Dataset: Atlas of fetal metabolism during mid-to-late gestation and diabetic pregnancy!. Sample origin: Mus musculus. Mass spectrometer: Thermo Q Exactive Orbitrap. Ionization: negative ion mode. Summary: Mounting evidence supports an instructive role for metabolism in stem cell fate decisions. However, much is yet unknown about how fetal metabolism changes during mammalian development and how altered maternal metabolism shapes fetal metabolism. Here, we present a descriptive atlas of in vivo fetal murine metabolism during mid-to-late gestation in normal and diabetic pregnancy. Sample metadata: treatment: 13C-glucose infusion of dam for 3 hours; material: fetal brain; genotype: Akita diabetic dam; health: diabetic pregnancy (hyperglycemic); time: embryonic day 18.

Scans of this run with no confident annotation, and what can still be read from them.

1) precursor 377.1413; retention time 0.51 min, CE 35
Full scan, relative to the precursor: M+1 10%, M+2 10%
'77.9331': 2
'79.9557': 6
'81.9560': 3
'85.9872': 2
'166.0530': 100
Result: Candidate ion formulas, none certain: C12H29N2O7S2-, score 0.30; C23H22ClN2O-, score 0.13. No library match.

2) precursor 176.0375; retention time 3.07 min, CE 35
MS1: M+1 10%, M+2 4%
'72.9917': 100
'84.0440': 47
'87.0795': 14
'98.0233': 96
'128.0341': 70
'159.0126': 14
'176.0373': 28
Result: The ion is C6H10NO3S-. This scan alone may not settle the call.

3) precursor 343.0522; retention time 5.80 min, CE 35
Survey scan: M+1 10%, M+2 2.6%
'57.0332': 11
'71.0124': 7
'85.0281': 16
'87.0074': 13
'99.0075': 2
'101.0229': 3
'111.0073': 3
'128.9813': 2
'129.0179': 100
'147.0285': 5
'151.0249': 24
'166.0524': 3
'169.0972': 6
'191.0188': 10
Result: Candidate ion formulas, none certain: C11H11N4O9-, score 0.56. The first would be C11H12N4O9 as [M-H]-. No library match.

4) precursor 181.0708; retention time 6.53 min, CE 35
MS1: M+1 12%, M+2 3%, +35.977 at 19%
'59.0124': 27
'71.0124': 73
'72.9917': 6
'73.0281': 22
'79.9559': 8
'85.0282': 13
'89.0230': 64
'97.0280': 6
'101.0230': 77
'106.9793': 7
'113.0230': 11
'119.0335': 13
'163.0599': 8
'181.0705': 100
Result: Ion formula probably C6H13O6-. The call may need more than this one scan.

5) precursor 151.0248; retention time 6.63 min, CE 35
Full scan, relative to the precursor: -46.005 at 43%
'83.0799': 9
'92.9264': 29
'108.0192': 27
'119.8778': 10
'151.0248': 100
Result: Ion formula probably C4H7O6-.

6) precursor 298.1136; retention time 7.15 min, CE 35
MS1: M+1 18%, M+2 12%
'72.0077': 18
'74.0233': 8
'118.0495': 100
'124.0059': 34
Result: Ion formula probably C10H20NO9-. This ion alone may not settle the call.

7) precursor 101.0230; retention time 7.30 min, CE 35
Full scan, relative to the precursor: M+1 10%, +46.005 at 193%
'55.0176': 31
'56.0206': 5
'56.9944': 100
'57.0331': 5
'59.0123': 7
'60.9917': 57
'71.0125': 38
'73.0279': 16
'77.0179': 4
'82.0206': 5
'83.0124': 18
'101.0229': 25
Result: Precursor loses H2O to 83.0124, CO to 73.0279, CH2O to 71.0125, CH2O2 to 55.0176. No confident formula. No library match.

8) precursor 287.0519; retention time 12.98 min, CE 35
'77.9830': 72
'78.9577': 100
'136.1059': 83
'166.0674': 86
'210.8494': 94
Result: Likely inorganic or metal-containing ion.

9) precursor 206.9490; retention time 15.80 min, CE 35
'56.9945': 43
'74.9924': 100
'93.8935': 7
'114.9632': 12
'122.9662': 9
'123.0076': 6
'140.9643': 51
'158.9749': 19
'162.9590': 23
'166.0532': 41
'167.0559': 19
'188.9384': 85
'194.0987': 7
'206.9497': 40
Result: Precursor loses H2O to 188.9384, CO2 to 162.9590. No confident formula. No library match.

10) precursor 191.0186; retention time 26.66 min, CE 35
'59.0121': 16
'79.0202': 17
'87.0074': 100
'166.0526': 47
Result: C6H7O7-; most likely C6H8O7 as [M-H]-. No structure assigned.
